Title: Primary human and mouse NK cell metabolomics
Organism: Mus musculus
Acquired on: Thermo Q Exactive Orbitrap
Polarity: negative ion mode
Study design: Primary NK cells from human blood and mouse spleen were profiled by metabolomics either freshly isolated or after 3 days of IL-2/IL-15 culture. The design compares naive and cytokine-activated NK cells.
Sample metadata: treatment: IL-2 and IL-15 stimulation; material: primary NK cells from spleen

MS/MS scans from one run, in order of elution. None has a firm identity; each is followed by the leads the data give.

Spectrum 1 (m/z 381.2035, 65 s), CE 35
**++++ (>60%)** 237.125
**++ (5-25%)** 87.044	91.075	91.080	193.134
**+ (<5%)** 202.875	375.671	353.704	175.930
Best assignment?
Fragments with one fitting formula: 91.075 C4H11O2-, 87.044 C4H7O2-. Candidate ion formulas, none certain: C19H29N2O6- 0.38.

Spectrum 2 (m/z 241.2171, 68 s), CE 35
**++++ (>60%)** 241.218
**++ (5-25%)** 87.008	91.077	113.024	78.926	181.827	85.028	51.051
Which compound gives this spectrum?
Ion formula probably C15H29O2-.

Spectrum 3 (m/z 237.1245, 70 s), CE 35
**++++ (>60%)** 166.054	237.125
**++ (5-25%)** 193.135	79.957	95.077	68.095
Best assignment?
Losses from the precursor: CO2 to 193.135. Candidate ion formulas, none certain: C12H17N2O3- 0.59. Top candidate: [M-H]- of C12H18N2O3.

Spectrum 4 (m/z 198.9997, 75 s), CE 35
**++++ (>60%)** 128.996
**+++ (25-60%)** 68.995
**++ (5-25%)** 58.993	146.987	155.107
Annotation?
Candidate ion formulas, none certain: C4H8O7P- 0.10. The spectrum may be mixed.

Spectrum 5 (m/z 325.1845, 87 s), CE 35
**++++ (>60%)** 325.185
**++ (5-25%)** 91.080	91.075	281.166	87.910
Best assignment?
The ion is C18H29O3S-. A better scan would help confirm this.

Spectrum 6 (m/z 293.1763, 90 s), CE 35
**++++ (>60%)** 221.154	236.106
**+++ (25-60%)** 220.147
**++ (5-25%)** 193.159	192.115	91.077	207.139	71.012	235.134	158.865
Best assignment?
[M-H]- of C17H26O4; a weak lead is CC(C)(C)C1=CC(O)(CCC(=O)O)C=C(C(C)(C)C)C1=O or something close to it.
Fragment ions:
- 235.134: C14H19O3- loss of C3H6O
- 221.154: C14H21O2- loss of C3H4O2
- 207.139: C13H19O2- loss of C4H6O2
- 193.159: C13H21O- loss of C4H4O3
- 91.077: C4H11O2-
- 71.012: C3H3O2-
Structure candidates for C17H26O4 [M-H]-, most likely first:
- CC(C)(C)C1=CC(O)(CCC(=O)O)C=C(C(C)(C)C)C1=O: 0.33
- 2-(3,5-ditert-butyl-4-hydroxyphenoxy)propanoic acid, CC(Oc1cc(C(C)(C)C)c(O)c(C(C)(C)C)c1)C(=O)O: 0.10
- not listed: 0.57

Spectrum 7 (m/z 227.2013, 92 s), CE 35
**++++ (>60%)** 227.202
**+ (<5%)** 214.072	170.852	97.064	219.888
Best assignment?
Ion formula probably C14H27O2-. The spectrum may be mixed.

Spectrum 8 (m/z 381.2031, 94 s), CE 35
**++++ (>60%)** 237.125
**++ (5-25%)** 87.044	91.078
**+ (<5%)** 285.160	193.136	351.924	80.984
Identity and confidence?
Fragments with one fitting formula: 91.078 C4H11O2-, 87.044 C4H7O2-. Candidate ion formulas, none certain: C19H29N2O6- 0.39.

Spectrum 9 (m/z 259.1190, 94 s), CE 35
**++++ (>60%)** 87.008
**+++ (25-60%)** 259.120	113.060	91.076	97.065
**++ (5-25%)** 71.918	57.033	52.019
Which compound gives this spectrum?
Losses from the precursor: C6H10O4 to 113.060, C6H10O5 to 97.065. Candidate ion formulas, none certain: C12H19O6- 0.77; C13H15N4O2- 0.21. Assuming C12H19O6-: peaks explained: 113.060 C6H9O2-, 97.065 C6H9O-, 91.076 C4H11O2-, 87.008 C3H3O3-, 57.033 C3H5O-.

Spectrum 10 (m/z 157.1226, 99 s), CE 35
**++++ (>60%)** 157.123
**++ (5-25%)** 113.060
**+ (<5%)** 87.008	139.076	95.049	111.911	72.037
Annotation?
Candidate ion formulas, none certain: C9H17O2- 0.52. Top candidate: [M-H]- of C9H18O2. Assuming C9H17O2-: fragment formulas: 113.060 C6H9O2-, 95.049 C6H7O-.

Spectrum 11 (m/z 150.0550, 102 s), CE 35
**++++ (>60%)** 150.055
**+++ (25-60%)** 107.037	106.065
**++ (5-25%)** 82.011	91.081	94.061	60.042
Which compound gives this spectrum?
Losses from the precursor: CO2 to 106.065. Candidate ion formulas, none certain: C8H8NO2- 0.70. Top candidate: [M-H]- of C8H9NO2.

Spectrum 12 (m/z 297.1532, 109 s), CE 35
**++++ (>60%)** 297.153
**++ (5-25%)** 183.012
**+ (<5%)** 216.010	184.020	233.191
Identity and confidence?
Reads as metal adduct ion.

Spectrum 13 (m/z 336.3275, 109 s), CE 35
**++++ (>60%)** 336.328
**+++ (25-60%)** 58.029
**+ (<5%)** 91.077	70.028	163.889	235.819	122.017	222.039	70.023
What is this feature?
Candidate ion formulas, none certain: C22H42NO- 0.64. Top candidate: [M-H]- of C22H43NO. Assuming C22H42NO-: peaks explained: 70.028 C3H4NO-, 58.029 C2H4NO-.

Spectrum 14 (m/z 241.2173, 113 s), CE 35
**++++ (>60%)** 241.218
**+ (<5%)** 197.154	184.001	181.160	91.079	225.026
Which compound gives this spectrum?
Likely formula C15H30O2 ([M-H]-, ion C15H29O2-).
Fragment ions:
- 241.218: precursor
- 197.154: C12H21O2- loss of C3H8
- 181.160: C12H21O- loss of C3H8O
- 91.079: C4H11O2- loss of C11H18

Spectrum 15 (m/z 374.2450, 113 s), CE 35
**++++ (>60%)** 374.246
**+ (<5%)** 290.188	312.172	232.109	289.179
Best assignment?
Ion formula probably C21H32N3O3-.
Fragment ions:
- 374.246: precursor
- 312.172: C18H22N3O2- loss of C3H10O
- 290.188: C16H24N3O2- loss of C5H8O
- 289.179: C18H25O3- loss of C3H7N3
- 232.109: C12H14N3O2- loss of C9H18O
Structure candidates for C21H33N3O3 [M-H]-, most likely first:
- CC(C)(C)C(=O)Nc1cc(NC(=O)C(C)(C)C)cc(NC(=O)C(C)(C)C)c1: 0.14
- N-tert-butyl-3,5-bis(3-methylbutanoylamino)benzamide, CC(C)CC(=O)Nc1cc(NC(=O)CC(C)C)cc(C(=O)NC(C)(C)C)c1: 0.06
- not listed: 0.80

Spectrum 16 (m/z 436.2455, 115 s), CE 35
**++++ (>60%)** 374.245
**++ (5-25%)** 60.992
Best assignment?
Candidate ion formulas, none certain: C22H34N3O6- 0.25.

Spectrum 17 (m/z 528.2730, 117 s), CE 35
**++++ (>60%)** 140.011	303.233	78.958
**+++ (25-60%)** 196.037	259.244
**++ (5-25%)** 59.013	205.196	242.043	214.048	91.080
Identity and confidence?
Likely formula C26H44NO8P ([M-H]-, ion C26H43NO8P-).
Fragment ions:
- 303.233: C20H31O2-
- 259.244: C19H31-
- 242.043: C6H13NO7P-
- 214.048: C5H13NO6P-
- 205.196: C15H25-
- 196.037: C5H11NO5P-
- 140.011: C2H7NO4P-
- 78.958: O3P-
- 59.013: C2H3O2-
Structure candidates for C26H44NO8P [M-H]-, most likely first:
- CCCCCC=CCC=CCC=CCC=CCCCC(=O)OC(COC=O)COP(=O)(O)OCCN (in silico): 0.12
- CCCCCC=CCC=CCC=CCC=CCCCC(=O)OCC(COP(=O)(O)OCCN)OC=O (in silico): 0.06
- not listed: 0.82

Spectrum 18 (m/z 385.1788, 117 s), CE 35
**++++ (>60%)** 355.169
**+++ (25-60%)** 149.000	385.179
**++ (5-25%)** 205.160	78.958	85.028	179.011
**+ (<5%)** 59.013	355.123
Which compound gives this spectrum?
Reads as metal adduct ion.

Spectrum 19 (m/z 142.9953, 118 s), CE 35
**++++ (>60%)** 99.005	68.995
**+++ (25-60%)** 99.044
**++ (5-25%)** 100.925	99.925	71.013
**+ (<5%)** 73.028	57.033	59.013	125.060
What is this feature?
Losses from the precursor: CO2 to 99.005, C2H2O3 to 68.995. Fragments with one fitting formula: 71.013 C3H3O2-.

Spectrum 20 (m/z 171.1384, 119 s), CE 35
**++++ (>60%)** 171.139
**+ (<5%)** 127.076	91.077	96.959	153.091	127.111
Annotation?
Likely formula C10H20O2 ([M-H]-, ion C10H19O2-). A better scan would help confirm this.
Fragment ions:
- 171.139: precursor
- 127.076: C7H11O2- loss of C3H8
- 91.077: C4H11O2- loss of C6H8

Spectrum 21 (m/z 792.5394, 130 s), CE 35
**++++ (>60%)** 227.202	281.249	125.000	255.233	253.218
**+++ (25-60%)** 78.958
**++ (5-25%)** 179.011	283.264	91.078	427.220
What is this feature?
Ion formula probably C41H79NO11P-.
Fragment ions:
- 283.264: C18H35O2-
- 281.249: C18H33O2-
- 255.233: C16H31O2-
- 253.218: C16H29O2-
- 227.202: C14H27O2-
- 179.011: C5H8O5P-
- 125.000: C2H6O4P-
- 91.078: C4H11O2-
- 78.958: O3P-
Structure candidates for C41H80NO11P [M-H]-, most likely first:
- CCCCCCCCCCCCCCCC(=O)OCC(COP(=O)(O)OCCNC(=O)OCCOC)OC(=O)CCCCCCCCCCCCCCC: 0.50
- not listed: 0.50

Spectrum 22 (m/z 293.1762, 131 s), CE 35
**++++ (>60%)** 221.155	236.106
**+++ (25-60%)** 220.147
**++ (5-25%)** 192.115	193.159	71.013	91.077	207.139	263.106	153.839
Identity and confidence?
[M-H]- of C17H26O4; a weak lead is CC(C)(C)C1=CC(O)(CCC(=O)O)C=C(C(C)(C)C)C1=O or something close to it.
Fragment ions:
- 221.155: C14H21O2- loss of C3H4O2
- 207.139: C13H19O2- loss of C4H6O2
- 193.159: C13H21O- loss of C4H4O3
- 91.077: C4H11O2-
- 71.013: C3H3O2-
Structure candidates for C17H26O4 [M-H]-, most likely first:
- CC(C)(C)C1=CC(O)(CCC(=O)O)C=C(C(C)(C)C)C1=O: 0.34
- 2-(3,5-ditert-butyl-4-hydroxyphenoxy)propanoic acid, CC(Oc1cc(C(C)(C)C)c(O)c(C(C)(C)C)c1)C(=O)O: 0.10
- not listed: 0.56

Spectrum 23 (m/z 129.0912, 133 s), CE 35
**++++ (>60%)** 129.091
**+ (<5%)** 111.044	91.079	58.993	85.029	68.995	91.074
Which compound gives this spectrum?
The ion is C7H13O2-. A better scan would help confirm this.

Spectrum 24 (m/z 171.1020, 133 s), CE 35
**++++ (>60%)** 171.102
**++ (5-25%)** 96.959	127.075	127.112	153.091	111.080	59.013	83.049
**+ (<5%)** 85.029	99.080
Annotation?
The ion is C9H15O3-. A better scan would help confirm this. The spectrum may be mixed.
Fragment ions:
- 171.102: precursor
- 153.091: C9H13O2- loss of H2O
- 127.112: C8H15O- loss of CO2
- 127.075: C7H11O2- loss of C2H4O
- 111.080: C7H11O- loss of C2H4O2
- 85.029: C4H5O2- loss of C5H10O
- 83.049: C5H7O- loss of C4H8O2
- 59.013: C2H3O2- loss of C7H12O

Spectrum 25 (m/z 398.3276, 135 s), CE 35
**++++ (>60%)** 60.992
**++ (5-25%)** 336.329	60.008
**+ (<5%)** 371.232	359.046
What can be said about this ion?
Candidate ion formulas, none certain: C23H44NO4- 0.84. Top candidate: [M-H]- of C23H45NO4. Assuming C23H44NO4-: assigned ions: 336.329 C22H42NO-, 60.992 CHO3-, 60.008 CH2NO2-.

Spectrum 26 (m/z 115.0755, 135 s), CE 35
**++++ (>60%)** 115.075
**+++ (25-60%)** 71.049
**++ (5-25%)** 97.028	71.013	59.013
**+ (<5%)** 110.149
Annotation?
Losses from the precursor: C4H8 to 59.013. Candidate ion formulas, none certain: C6H11O2- 0.62. Top candidate: [M-H]- of C6H12O2. Assuming C6H11O2-: fragment formulas: 71.049 C4H7O-, 71.013 C3H3O2-, 59.013 C2H3O2-.

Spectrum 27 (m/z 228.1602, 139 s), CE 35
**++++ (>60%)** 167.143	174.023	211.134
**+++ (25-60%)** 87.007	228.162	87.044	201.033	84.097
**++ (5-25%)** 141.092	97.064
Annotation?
Likely formula C12H23NO3 ([M-H]-, ion C12H22NO3-). A better scan would help confirm this. The spectrum may be mixed.
Fragment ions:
- 228.162: precursor
- 211.134: C12H19O3- loss of NH3
- 167.143: C11H19O- loss of CH3NO2
- 141.092: C8H13O2- loss of C4H9NO
- 87.044: C4H7O2- loss of C8H15NO
- 87.007: C3H3O3- loss of C9H19N
Structure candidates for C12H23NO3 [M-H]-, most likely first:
- 12-amino-12-oxododecanoic acid, NC(=O)CCCCCCCCCCC(=O)O (in silico): 0.10
- not listed: 0.90

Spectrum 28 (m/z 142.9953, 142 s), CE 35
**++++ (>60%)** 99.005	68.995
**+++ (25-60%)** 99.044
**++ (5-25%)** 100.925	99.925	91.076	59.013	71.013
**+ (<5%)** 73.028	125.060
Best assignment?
Losses from the precursor: CO2 to 99.005, C2H2O3 to 68.995. Fragments with one fitting formula: 71.013 C3H3O2-, 59.013 C2H3O2-.

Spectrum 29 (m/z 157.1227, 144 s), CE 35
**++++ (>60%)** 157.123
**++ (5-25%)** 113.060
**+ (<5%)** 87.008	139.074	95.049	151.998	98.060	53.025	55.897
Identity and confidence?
Candidate ion formulas, none certain: C9H17O2- 0.53. Top candidate: [M-H]- of C9H18O2. Assuming C9H17O2-: peaks explained: 113.060 C6H9O2-, 95.049 C6H7O-.

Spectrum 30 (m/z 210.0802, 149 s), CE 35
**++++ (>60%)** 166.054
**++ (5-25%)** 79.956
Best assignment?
Candidate ion formulas, none certain: C7H16NO4S- 0.65. Top candidate: [M-H]- of C7H17NO4S.

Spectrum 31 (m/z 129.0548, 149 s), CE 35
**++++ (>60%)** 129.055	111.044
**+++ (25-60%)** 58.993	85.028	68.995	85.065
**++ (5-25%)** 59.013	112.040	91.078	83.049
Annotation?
Ion formula probably C6H9O3-. The spectrum may be mixed.
Fragment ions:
- 129.055: precursor
- 111.044: C6H7O2- loss of H2O
- 85.065: C5H9O- loss of CO2
- 85.028: C4H5O2- loss of C2H4O
- 83.049: C5H7O- loss of CH2O2
- 59.013: C2H3O2- loss of C4H6O

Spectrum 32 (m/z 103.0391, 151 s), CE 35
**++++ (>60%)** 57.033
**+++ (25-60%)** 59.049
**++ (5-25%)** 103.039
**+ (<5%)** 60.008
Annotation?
Ion formula probably C4H7O3-. This spectrum alone may not be enough to confirm it.
Fragment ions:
- 103.039: precursor
- 59.049: C3H7O- loss of CO2
- 57.033: C3H5O- loss of CH2O2

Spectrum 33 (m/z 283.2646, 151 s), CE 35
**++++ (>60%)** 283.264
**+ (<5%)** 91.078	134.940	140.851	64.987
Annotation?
Ion formula probably C18H35O2-.

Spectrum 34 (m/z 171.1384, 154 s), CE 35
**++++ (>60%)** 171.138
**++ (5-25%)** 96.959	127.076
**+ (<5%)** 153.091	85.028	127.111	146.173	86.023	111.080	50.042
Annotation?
Ion formula probably C10H19O2-. The spectrum may be mixed.
